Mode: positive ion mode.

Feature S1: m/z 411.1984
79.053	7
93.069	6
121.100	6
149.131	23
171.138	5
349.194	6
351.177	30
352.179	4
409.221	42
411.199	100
Neutral losses: C2H4O2 to 351.177. Ion C19H32NaO8+, likely [M+Na]+ of C19H32O8; structure open. Class: Carboxylic acids and derivatives. Confidence 0.95. Eluted at 3.9 min.

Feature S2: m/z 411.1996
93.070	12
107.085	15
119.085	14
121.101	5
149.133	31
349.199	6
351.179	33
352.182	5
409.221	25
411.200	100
Low-mass fragments fit 119.085 C9H11+, 107.085 C8H11+, 93.070 C7H9+. No formula scored well. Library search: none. Eluted at 3.9 min.

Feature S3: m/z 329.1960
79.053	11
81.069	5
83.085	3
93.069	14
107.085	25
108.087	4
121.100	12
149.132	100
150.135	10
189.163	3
Neutral losses: C6H12O6 to 149.132. Ion C17H29O6+, likely [M+H]+ of C17H28O6; structure open. Class: Carboxylic acids and derivatives. Confidence 0.90. Eluted at 3.9 min.

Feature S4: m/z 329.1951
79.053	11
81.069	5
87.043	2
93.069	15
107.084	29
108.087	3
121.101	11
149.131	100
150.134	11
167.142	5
Neutral losses: C6H12O6 to 149.131. Ion C17H29O6+, likely [M+H]+ of C17H28O6; structure open. Confidence 0.90. Eluted at 3.9 min.

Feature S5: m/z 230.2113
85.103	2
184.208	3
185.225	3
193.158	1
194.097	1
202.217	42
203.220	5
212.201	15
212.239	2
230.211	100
Ion formula C13H28NO2+; adduct and structure open. A better scan would help confirm this. Eluted at 3.9 min.

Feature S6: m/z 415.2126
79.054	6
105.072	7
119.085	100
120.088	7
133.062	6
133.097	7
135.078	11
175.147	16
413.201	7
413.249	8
Tentative composition C24H31O6+. Confidence 0.83. Eluted at 3.9 min.
Chance of each structure: CCc1ccc(C2OC3COC(c4ccc(CC)cc4)OC3C(C(O)CO)O2)cc1 as [M+H]+: 9%; Gelomulide O, CC(=O)OC1CC(OC(C)=O)C2(C)C(CCC34OC3C3=C(C)C(=O)OC3CC42)C1(C)C as [M+H-H2O]+: 5%; Dimethyldibenzylidene sorbitol, Cc1ccc(C2OC3COC(c4ccc(C)c(C)c4)OC3C(C(O)CO)O2)cc1C as [M+H]+: 3%; none of these: 83%

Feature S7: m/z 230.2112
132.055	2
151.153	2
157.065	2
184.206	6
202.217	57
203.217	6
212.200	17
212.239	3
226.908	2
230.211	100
Neutral losses: H2O to 212.200, CH2O2 to 184.206. Ion C13H28NO2+, likely [M+H]+ of C13H27NO2; structure open. A better scan would help confirm this. Confidence 0.85. Eluted at 3.9 min.

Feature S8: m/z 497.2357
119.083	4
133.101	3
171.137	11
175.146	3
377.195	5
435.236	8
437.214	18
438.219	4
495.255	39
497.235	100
Neutral losses: C2H4O2 to 437.214. Tentative composition C23H38NaO10+. Eluted at 4.0 min.

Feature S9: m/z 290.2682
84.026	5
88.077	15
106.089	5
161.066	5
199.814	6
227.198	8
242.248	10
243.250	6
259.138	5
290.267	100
Ion formula C16H36NO3+; adduct and structure open. A better scan would help confirm this. Eluted at 4.0 min.

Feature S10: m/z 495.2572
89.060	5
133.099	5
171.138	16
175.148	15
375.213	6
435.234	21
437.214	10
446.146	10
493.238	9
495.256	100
Neutral losses: C2H4O2 to 435.234. Ion C24H40NaO9+, likely [M+Na]+ of C24H40O9; structure open. A better scan would help confirm this. Confidence 0.81. Eluted at 4.0 min.

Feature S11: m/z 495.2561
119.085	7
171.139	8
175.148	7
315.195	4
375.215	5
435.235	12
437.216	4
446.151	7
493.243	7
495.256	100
Ion C24H40NaO9+, likely [M+Na]+ of C24H40O9; structure open. A better scan would help confirm this. Confidence 0.85. Eluted at 4.0 min.

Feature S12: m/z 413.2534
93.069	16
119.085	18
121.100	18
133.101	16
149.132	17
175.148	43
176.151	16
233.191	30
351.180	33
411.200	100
Neutral losses: C6H12O6 to 233.191. Tentative composition C22H37O7+. Eluted at 4.0 min.

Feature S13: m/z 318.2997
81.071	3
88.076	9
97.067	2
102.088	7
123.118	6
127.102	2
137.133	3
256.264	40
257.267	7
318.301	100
Tentative composition C18H40NO3+. A better scan would help confirm this. Eluted at 4.0 min.

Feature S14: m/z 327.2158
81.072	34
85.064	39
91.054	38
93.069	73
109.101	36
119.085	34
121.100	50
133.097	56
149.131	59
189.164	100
Ion formula C18H31O5+; adduct and structure open. A better scan would help confirm this. Eluted at 4.0 min.

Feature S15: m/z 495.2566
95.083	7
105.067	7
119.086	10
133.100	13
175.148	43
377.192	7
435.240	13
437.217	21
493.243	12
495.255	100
Tentative composition C24H40NaO9+. A better scan would help confirm this. Eluted at 4.0 min.

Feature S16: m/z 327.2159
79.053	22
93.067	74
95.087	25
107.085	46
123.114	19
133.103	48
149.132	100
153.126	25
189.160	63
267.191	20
Ion formula C18H31O5+; adduct and structure open. A better scan would help confirm this. Much of the strong signal is not assigned to this ion. Eluted at 4.0 min.

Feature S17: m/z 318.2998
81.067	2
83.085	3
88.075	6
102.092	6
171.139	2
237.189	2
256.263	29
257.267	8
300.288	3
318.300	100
Neutral losses: H2O to 300.288. Ion C18H40NO3+, likely [M+H]+ of C18H39NO3; structure open. Confidence 0.85. Eluted at 4.0 min.

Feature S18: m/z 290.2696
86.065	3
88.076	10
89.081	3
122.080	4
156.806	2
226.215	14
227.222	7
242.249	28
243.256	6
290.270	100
Low-mass fragments fit 122.080 C4H12NO3+, 88.076 C4H10NO+. No formula scored well. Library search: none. Eluted at 4.1 min.

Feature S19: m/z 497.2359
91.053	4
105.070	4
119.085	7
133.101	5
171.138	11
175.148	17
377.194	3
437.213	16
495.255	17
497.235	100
Neutral losses: C2H4O2 to 437.213. Tentative composition C23H38NaO10+. Confidence 0.68. Eluted at 4.1 min.

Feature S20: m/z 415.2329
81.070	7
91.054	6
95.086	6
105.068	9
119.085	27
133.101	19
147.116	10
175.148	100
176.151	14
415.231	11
Ion C21H35O8+, likely [M+H]+ of C21H34O8; structure open. Confidence 0.89. Eluted at 4.1 min.
Chance of each structure for C21H34O8 [M+H]+: CC(=O)OC(C)C=CC1=C(C)CC(OC2OC(CO)C(O)C(O)C2O)CC1(C)C (in silico): 11%; none of these: 89%

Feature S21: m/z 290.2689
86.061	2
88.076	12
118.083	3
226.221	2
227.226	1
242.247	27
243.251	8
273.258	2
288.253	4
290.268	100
Ion formula C16H36NO3+; adduct and structure open. A better scan would help confirm this. Confidence 0.95. Eluted at 4.1 min.
Chance of each structure for C16H36NO3 [M]+: dodecyl-hydroxy-bis(2-hydroxyethyl)azanium, CCCCCCCCCCCC[N+](O)(CCO)CCO: 30%; none of these: 70%

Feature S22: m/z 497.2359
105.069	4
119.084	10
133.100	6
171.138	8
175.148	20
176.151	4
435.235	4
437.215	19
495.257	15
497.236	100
Tentative composition C23H38NaO10+. Confidence 0.68. Eluted at 4.1 min.

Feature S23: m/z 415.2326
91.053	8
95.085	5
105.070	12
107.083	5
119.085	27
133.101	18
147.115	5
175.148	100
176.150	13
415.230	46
Ion C21H35O8+, likely [M+H]+ of C21H34O8; structure open. Confidence 0.89. Eluted at 4.1 min.
Chance of each structure for C21H34O8 [M+H]+: CC(=O)OC(C)C=CC1=C(C)CC(OC2OC(CO)C(O)C(O)C2O)CC1(C)C (in silico): 11%; none of these: 89%

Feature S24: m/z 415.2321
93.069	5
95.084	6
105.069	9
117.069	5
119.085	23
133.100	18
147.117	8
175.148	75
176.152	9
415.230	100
Ion C21H35O8+, likely [M+H]+ of C21H34O8; structure open. Confidence 0.88. Eluted at 4.1 min.
Chance of each structure for C21H34O8 [M+H]+: CC(=O)OC(C)C=CC1=C(C)CC(OC2OC(CO)C(O)C(O)C2O)CC1(C)C (in silico): 11%; none of these: 89%

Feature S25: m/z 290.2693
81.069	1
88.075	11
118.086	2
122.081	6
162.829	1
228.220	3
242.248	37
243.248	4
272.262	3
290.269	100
Ion formula C16H36NO3+; adduct and structure open. A better scan would help confirm this. Eluted at 4.1 min.

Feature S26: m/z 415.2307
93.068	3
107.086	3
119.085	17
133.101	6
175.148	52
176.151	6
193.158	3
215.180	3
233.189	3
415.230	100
Ion C21H35O8+, likely [M+H]+ of C21H34O8; structure open. Confidence 0.88. Eluted at 4.1 min.
Chance of each structure for C21H34O8 [M+H]+: CC(=O)OC(C)C=CC1=C(C)CC(OC2OC(CO)C(O)C(O)C2O)CC1(C)C (in silico): 11%; none of these: 89%

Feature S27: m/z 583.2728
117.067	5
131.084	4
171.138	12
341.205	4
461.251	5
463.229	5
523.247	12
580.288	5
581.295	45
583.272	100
Neutral losses: C2H4O2 to 523.247. Low-mass fragments fit 131.084 C10H11+. No formula scored well. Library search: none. Eluted at 4.1 min.

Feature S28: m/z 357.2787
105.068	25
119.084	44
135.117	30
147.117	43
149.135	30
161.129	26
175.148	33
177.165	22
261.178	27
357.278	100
Ion formula C24H37O2+; adduct and structure open. Eluted at 4.1 min.

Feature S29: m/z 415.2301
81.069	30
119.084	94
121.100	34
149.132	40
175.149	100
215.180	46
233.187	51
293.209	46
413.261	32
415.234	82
Low-mass fragments fit 149.132 C11H17+, 121.100 C9H13+, 81.069 C6H9+. No formula scored well. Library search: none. Eluted at 4.1 min.

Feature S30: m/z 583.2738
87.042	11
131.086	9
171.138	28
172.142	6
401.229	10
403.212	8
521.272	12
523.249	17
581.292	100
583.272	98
Neutral losses: C2H4O2 to 523.249. Low-mass fragments fit 131.086 C10H11+. No formula scored well. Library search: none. Eluted at 4.1 min.

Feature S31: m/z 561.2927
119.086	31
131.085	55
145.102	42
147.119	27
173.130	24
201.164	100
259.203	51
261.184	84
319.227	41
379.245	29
Low-mass fragments fit 131.085 C10H11+. No formula scored well. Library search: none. Eluted at 4.2 min.

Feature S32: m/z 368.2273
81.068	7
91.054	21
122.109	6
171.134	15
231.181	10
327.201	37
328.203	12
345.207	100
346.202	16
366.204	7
Low-mass fragments fit 91.054 C7H7+. Often a marker: 91.054 (benzyl or tropylium); isomers are possible. No formula scored well. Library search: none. Eluted at 4.2 min.

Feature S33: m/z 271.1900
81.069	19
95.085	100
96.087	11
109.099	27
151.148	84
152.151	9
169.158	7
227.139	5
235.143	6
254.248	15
Ion C15H27O4+, likely [M+H]+ of C15H26O4; structure open. A better scan would help confirm this. Confidence 0.84. Eluted at 4.2 min.

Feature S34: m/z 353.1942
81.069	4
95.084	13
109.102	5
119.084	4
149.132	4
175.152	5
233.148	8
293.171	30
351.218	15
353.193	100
Neutral losses: C2H4O2 to 293.171. Tentative composition C17H30NaO6+. A better scan would help confirm this. Confidence 0.81. Eluted at 4.2 min.

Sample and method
Organism: Homo sapiens
Acquired on: maXis
Extract: 90% ethanol
Material: feces (swab extract)
Study: AMG 500 09202016
Keywords: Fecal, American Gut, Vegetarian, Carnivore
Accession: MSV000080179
